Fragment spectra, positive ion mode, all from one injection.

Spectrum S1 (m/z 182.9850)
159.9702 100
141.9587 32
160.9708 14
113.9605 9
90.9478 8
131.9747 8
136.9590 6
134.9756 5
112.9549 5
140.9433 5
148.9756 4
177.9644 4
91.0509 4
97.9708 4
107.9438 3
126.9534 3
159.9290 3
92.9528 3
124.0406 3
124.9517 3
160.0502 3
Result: Likely inorganic or metal-containing ion. It comes off at 0.4 min.

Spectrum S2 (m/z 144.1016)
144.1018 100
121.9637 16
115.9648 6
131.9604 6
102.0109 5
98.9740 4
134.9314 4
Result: Ion formula C7H14NO2+; adduct and structure open. A better scan would help confirm this. It comes off at 0.4 min.

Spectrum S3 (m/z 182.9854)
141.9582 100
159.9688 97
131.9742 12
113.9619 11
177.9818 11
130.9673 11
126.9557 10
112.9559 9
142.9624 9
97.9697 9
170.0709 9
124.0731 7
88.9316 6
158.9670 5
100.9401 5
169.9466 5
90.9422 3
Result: Likely inorganic or metal-containing ion. It comes off at 0.4 min.

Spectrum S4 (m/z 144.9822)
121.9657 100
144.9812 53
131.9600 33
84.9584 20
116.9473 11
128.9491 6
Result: Likely inorganic or metal-containing ion. It comes off at 0.5 min.

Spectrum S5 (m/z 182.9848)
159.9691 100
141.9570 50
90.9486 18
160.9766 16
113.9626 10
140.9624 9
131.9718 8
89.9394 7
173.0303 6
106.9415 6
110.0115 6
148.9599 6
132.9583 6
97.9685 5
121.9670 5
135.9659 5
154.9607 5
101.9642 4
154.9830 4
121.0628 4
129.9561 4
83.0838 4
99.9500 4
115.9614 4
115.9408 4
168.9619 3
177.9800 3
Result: Likely inorganic or metal-containing ion. It comes off at 0.4 min.

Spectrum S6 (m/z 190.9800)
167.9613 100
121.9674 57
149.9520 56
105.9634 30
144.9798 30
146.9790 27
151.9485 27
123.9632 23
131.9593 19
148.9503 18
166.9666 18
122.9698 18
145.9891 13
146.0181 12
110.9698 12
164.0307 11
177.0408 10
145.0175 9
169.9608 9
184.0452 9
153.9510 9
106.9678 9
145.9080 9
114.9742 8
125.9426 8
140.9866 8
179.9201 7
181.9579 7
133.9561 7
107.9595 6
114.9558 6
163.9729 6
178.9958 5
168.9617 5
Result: Likely inorganic or metal-containing ion. It comes off at 0.4 min.

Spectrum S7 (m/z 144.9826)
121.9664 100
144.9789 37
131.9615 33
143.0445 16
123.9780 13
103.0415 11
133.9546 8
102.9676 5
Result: Likely inorganic or metal-containing ion. A better scan would help confirm this. It comes off at 0.6 min.

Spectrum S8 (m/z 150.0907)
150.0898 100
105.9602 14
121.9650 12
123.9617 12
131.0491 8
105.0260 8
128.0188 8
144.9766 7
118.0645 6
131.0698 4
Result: Ion formula C9H12NO+; adduct and structure open. A better scan would help confirm this. It comes off at 0.4 min.

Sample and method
Sample origin: Citrus sinensis
Instrument: maXis 4G
This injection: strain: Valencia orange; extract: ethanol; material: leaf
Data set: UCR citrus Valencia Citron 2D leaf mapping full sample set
